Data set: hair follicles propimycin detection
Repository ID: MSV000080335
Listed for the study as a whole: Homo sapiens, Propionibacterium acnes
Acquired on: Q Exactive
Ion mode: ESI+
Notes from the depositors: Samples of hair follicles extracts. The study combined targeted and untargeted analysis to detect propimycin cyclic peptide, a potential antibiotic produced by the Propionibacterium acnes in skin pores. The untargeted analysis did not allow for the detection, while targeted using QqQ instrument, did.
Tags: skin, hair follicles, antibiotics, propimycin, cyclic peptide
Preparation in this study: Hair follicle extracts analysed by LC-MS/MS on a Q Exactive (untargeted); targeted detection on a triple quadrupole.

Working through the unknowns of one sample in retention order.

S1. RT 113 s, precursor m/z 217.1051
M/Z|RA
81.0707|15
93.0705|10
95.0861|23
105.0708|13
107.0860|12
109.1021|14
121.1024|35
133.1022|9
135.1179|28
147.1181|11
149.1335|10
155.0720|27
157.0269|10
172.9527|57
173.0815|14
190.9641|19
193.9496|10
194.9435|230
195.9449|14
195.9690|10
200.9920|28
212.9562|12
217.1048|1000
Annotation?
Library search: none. No formula scored well. Fragments with one fitting formula: 107.0860 C8H11+, 81.0707 C6H9+.

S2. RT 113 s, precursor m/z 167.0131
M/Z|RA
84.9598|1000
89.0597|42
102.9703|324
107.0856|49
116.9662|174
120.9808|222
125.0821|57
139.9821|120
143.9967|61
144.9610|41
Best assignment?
Likely inorganic or metal-containing ion. Estimated probability 0.80.

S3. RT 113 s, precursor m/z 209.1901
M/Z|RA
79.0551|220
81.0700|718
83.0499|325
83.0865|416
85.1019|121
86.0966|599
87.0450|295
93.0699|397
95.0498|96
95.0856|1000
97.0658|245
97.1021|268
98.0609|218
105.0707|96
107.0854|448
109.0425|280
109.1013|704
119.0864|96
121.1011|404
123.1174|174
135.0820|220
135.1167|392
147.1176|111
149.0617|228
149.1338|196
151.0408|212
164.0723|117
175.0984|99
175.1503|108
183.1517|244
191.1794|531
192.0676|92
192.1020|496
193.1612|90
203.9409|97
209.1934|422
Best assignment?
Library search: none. No formula scored well. Mass differences fit H2O to 191.1794. Fragments with one fitting formula: 109.1013 C8H13+, 107.0854 C8H11+, 95.0856 C7H11+, 95.0498 C6H7O+, 93.0699 C7H9+, 85.1019 C6H13+, 83.0499 C5H7O+, 81.0700 C6H9+.

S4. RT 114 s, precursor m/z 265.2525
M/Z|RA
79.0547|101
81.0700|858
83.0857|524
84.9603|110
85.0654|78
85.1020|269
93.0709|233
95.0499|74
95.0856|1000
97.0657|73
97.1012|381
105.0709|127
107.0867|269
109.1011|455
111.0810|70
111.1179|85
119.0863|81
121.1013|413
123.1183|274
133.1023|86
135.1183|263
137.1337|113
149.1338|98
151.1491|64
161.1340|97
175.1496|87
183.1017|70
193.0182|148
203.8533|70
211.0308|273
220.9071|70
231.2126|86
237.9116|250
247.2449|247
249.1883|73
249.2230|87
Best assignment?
Ion formula C18H33O+; adduct and structure open. A better scan would help confirm this. Estimated probability 0.97.
Peak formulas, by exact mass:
- 79.0547: C6H7+
- 81.0700: C6H9+
- 83.0857: C6H11+
- 85.0654: C5H9O+
- 85.1020: C6H13+
- 93.0709: C7H9+
- 95.0499: C6H7O+
- 95.0856: C7H11+
- 97.0657: C6H9O+
- 97.1012: C7H13+
- 105.0709: C8H9+
- 109.1011: C8H13+
- 111.0810: C7H11O+
- 119.0863: C9H11+
- 151.1491: C11H19+

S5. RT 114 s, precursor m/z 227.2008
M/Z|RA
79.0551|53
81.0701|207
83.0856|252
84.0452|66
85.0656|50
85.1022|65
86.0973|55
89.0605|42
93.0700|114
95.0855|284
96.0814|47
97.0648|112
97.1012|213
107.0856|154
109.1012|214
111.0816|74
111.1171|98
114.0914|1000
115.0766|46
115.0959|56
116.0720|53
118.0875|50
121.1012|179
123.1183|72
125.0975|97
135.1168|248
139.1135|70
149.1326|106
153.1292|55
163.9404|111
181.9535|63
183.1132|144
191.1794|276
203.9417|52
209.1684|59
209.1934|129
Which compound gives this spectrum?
Ion formula C14H27O2+; adduct and structure open. Estimated probability 1.00.
Structure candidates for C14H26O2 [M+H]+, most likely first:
- delta-Tetradecalactone, CCCCCCCCCC1CCCC(=O)O1 25%
- none of these 75%
Peak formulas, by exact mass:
- 79.0551: C6H7+
- 81.0701: C6H9+
- 83.0856: C6H11+
- 85.0656: C5H9O+
- 93.0700: C7H9+
- 95.0855: C7H11+
- 97.0648: C6H9O+
- 97.1012: C7H13+
- 107.0856: C8H11+
- 109.1012: C8H13+
- 111.1171: C8H15+
- 149.1326: C11H17+ (C3H10O2 lost)
- 191.1794: C14H23+ (2 H2O lost)

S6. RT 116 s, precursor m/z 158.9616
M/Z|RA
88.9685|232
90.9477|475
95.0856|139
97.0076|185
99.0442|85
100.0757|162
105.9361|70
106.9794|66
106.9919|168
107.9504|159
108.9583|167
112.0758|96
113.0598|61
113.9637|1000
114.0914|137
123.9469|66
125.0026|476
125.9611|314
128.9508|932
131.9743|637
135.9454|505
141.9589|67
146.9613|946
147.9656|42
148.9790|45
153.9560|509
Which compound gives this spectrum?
Likely inorganic or metal-containing ion. Estimated probability 0.80.

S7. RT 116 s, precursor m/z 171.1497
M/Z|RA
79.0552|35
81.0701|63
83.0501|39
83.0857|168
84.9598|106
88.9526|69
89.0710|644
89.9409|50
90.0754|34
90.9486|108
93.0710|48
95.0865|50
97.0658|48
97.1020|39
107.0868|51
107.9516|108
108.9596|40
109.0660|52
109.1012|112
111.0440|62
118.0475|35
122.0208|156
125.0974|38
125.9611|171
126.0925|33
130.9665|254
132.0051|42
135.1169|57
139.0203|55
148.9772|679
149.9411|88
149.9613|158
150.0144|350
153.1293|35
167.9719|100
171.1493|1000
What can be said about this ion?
Tentative composition C9H19N2O+. Much of the strong signal is not assigned to this ion.

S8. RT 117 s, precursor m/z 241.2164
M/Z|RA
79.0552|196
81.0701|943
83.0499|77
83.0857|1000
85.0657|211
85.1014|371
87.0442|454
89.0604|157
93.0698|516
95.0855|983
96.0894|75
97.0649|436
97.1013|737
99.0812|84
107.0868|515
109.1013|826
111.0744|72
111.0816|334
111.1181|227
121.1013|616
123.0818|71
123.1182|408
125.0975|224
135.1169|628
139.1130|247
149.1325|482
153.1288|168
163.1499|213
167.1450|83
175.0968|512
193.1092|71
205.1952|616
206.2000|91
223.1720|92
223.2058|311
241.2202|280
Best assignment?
C15H29O2+; most likely C15H28O2 as [M+H]+. No structure assigned. Estimated probability 0.85.
Peak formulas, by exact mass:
- 79.0552: C6H7+
- 81.0701: C6H9+
- 83.0499: C5H7O+
- 83.0857: C6H11+
- 85.0657: C5H9O+
- 85.1014: C6H13+
- 87.0442: C4H7O2+
- 93.0698: C7H9+
- 95.0855: C7H11+
- 97.0649: C6H9O+
- 97.1013: C7H13+
- 99.0812: C6H11O+
- 109.1013: C8H13+
- 205.1952: C15H25+ (2 H2O lost)
- 223.2058: C15H27O+ (H2O lost)

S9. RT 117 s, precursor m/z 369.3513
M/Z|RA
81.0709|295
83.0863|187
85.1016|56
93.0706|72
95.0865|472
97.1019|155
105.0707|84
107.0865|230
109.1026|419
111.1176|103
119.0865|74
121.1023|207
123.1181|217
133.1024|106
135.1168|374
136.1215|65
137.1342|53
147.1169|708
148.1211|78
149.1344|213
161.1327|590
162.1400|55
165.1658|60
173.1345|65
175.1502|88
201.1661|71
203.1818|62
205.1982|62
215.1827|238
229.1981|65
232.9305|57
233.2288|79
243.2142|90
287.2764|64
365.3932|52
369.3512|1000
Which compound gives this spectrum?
Ion formula C27H45+; adduct and structure open. A better scan would help confirm this. Estimated probability 0.97.
Peak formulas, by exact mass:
- 81.0709: C6H9+
- 83.0863: C6H11+
- 85.1016: C6H13+
- 93.0706: C7H9+
- 95.0865: C7H11+
- 97.1019: C7H13+
- 105.0707: C8H9+
- 107.0865: C8H11+
- 111.1176: C8H15+
- 119.0865: C9H11+
- 147.1169: C11H15+
- 161.1327: C12H17+
- 369.3512: precursor

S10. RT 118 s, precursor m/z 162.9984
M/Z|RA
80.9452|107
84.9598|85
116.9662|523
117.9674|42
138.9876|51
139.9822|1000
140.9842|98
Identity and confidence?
Likely inorganic or metal-containing ion. Estimated probability 0.80.

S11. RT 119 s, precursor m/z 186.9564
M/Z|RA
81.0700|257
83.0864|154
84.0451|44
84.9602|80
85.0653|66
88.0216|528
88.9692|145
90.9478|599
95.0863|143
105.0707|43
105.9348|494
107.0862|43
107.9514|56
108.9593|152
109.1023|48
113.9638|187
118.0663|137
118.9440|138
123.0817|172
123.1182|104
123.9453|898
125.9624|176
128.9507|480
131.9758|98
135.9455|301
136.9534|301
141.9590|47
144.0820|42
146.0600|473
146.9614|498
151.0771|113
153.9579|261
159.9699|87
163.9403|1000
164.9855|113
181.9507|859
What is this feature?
Likely inorganic or metal-containing ion. Estimated probability 0.80.

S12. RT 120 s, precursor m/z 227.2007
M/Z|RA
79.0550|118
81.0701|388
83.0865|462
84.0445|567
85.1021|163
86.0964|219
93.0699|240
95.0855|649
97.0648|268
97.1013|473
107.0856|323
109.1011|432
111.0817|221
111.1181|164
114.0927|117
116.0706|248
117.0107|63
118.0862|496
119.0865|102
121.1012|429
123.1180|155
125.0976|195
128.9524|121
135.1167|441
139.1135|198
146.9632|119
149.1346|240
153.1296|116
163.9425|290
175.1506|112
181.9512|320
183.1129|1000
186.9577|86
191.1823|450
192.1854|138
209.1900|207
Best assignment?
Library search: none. No formula scored well. Mass differences fit H2O to 209.1900. Fragments with one fitting formula: 109.1011 C8H13+, 97.1013 C7H13+, 97.0648 C6H9O+, 95.0855 C7H11+, 81.0701 C6H9+.

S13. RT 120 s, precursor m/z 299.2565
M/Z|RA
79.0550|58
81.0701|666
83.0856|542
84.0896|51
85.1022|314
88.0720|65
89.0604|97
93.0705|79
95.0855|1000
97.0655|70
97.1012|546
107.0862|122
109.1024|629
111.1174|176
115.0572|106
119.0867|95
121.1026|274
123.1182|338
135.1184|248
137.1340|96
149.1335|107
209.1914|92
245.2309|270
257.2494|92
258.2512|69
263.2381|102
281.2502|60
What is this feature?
Ion formula C18H35O3+; adduct and structure open. A better scan would help confirm this. Estimated probability 0.92.
Peak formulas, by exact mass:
- 79.0550: C6H7+
- 81.0701: C6H9+
- 83.0856: C6H11+
- 93.0705: C7H9+
- 95.0855: C7H11+
- 97.0655: C6H9O+
- 97.1012: C7H13+
- 107.0862: C8H11+
- 111.1174: C8H15+
- 149.1335: C11H17+
- 263.2381: C18H31O+ (2 H2O lost)

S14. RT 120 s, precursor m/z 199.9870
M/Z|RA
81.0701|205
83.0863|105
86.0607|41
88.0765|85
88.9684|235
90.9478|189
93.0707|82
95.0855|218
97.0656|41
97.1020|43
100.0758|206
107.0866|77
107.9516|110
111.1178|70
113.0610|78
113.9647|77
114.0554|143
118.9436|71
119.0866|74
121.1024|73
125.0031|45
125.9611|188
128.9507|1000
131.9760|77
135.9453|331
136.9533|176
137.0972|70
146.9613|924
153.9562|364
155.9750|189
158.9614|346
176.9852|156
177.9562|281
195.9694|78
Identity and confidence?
Likely inorganic or metal-containing ion. Estimated probability 0.80.

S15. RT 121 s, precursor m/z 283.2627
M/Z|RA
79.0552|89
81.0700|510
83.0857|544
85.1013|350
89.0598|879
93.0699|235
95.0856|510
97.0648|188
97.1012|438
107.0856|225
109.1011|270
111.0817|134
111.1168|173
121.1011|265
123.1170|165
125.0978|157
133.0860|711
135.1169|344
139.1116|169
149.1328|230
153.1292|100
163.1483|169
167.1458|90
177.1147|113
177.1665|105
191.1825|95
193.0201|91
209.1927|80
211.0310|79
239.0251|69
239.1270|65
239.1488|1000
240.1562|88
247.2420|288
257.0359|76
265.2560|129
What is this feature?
Ion formula C18H35O2+; adduct and structure open. Estimated probability 1.00.
Peak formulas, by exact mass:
- 79.0552: C6H7+
- 81.0700: C6H9+
- 83.0857: C6H11+
- 85.1013: C6H13+
- 93.0699: C7H9+
- 95.0856: C7H11+
- 97.0648: C6H9O+
- 97.1012: C7H13+
- 107.0856: C8H11+
- 109.1011: C8H13+
- 111.1168: C8H15+
- 139.1116: C9H15O+
- 149.1328: C11H17+
- 247.2420: C18H31+ (2 H2O lost)

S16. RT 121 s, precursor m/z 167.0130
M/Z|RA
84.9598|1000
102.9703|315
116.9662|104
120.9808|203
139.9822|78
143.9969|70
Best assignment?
Likely inorganic or metal-containing ion. Estimated probability 0.80.
